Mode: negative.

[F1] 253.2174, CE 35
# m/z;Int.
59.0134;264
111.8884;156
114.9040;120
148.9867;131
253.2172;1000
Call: Tentative composition C16H29O2-. tR 20.4 min.

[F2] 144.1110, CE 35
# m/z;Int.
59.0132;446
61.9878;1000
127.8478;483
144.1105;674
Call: Tentative composition C8H15O2-. The selected precursor is its M+1 isotope peak. tR 20.4 min.

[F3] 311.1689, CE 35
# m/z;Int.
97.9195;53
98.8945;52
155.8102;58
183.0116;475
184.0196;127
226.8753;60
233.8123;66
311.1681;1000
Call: Tentative composition C17H27O3S-. tR 20.4 min.
Ranked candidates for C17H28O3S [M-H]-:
  4-undecylbenzenesulfonic acid, CCCCCCCCCCCc1ccc(S(=O)(=O)O)cc1, p=0.16
  4-undecan-3-ylbenzenesulfonic acid, CCCCCCCCC(CC)c1ccc(S(=O)(=O)O)cc1, p=0.05
  other, p=0.79
Peaks:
  183.0116 C8H7O3S-
  184.0196 C8H8O3S-•
  311.1681 C17H27O3S- precursor

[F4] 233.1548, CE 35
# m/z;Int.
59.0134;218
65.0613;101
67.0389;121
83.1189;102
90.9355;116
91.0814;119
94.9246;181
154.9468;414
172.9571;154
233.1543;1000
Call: Tentative composition C15H21O2-. This scan alone may not settle the call. tR 20.5 min.

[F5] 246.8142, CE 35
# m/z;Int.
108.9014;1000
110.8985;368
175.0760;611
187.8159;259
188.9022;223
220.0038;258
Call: Likely inorganic or metal-containing ion. This scan alone may not settle the call. tR 20.5 min.

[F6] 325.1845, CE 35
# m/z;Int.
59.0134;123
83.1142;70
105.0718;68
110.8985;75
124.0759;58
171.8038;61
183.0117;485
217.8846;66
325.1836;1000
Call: C18H29O3S-; most likely C18H30O3S as [M-H]-. No structure assigned. Likely class: Benzene and substituted derivatives. This scan alone may not settle the call. tR 20.5 min.
Ranked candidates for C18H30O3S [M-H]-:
  4-dodecan-3-ylbenzenesulfonic acid, CCCCCCCCCC(CC)c1ccc(S(=O)(=O)O)cc1, p=0.15
  4-dodecan-2-ylbenzenesulfonic acid, CCCCCCCCCCC(C)c1ccc(S(=O)(=O)O)cc1, p=0.10
  Dodecylbenzenesulfonic acid, CCCCCCCCCCCCc1ccc(S(=O)(=O)O)cc1, p=0.10
  4-dodecan-4-ylbenzenesulfonic acid, CCCCCCCCC(CCC)c1ccc(S(=O)(=O)O)cc1, p=0.03
  4-dodecan-5-ylbenzenesulfonic acid, CCCCCCCC(CCCC)c1ccc(S(=O)(=O)O)cc1, p=0.03
  other, p=0.59
Peaks:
  59.0134 C2H3O2-
  183.0117 C8H7O3S-
  325.1836 C18H29O3S- precursor

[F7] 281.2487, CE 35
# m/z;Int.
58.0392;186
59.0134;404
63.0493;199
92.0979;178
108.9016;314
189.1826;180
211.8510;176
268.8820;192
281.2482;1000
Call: Tentative composition C18H33O2-. This scan alone may not settle the call. Some main peaks are unassigned, so the spectrum may be mixed. tR 20.5 min.

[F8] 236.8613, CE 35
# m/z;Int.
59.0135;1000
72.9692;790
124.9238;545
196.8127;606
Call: Likely inorganic or metal-containing ion. tR 20.5 min.

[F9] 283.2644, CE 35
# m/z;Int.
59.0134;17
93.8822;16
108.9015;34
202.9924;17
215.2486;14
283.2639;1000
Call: Composition C18H35O2-; not identified further. This scan alone may not settle the call. tR 20.5 min.

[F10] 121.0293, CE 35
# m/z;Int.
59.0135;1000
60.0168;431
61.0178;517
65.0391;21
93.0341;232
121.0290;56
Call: C7H5O2-; most likely C7H6O2 as [M-H]-. No structure assigned. tR 20.5 min.

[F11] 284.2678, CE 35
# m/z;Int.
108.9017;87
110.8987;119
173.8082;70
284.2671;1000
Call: Tentative composition C18H35O2-. The selected precursor is its M+1 isotope peak. tR 20.5 min.

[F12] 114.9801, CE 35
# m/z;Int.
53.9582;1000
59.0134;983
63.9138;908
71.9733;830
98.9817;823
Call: Likely inorganic or metal-containing ion. The spectrum may be mixed. tR 20.5 min.

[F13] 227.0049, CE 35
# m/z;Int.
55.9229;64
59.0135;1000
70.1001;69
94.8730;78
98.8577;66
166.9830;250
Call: Tentative composition C6H11O5S2-. This scan alone may not settle the call. The spectrum may be mixed. tR 20.5 min.
Peaks:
  59.0135 C2H3O2-
  166.9830 C4H7O3S2- (loss of C2H4O2)

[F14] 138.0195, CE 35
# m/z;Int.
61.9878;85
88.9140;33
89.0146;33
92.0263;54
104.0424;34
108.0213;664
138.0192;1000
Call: Composition C6H4NO3-; not identified further. tR 20.5 min.

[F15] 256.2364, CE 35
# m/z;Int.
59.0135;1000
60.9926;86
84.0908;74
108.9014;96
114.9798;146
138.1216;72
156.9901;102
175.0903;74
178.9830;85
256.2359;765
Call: C16H31O2-; most likely C16H32O2 as [M-H]-. No structure assigned. The selected precursor is its M+1 isotope peak. tR 20.5 min.

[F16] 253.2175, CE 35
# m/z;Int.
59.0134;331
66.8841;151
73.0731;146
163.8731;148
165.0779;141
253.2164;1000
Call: Tentative composition C16H29O2-. This scan alone may not settle the call. tR 20.5 min.

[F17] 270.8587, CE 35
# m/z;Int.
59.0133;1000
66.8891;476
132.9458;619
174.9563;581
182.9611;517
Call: Likely inorganic or metal-containing ion. tR 20.5 min.

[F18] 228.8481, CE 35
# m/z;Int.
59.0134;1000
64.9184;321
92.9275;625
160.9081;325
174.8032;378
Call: Likely inorganic or metal-containing ion. tR 20.5 min.

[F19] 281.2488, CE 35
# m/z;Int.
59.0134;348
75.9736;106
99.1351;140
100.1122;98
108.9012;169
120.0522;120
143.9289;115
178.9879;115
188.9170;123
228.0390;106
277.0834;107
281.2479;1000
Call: Tentative composition C18H33O2-. This scan alone may not settle the call. tR 20.5 min.

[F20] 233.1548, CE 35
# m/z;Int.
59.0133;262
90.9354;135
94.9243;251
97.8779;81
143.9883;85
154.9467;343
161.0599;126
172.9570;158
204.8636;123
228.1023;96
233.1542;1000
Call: Tentative composition C15H21O2-. tR 20.5 min.

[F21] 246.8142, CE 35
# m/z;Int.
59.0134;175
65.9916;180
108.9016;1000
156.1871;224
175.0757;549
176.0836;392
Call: Likely inorganic or metal-containing ion. This scan alone may not settle the call. tR 20.5 min.

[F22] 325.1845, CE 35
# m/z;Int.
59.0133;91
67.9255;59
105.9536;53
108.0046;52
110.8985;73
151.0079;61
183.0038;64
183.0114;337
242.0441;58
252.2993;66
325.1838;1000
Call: Composition C18H29O3S-; not identified further. This scan alone may not settle the call. tR 20.6 min.

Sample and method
Organism: Vibrio cholerae
Acquired on: Thermo Fusion Orbitrap
Sample: method: hilic neg; strain: N16961 background; material: bacterial cells; genotype: wild type; sample source: Bacterial origin
Data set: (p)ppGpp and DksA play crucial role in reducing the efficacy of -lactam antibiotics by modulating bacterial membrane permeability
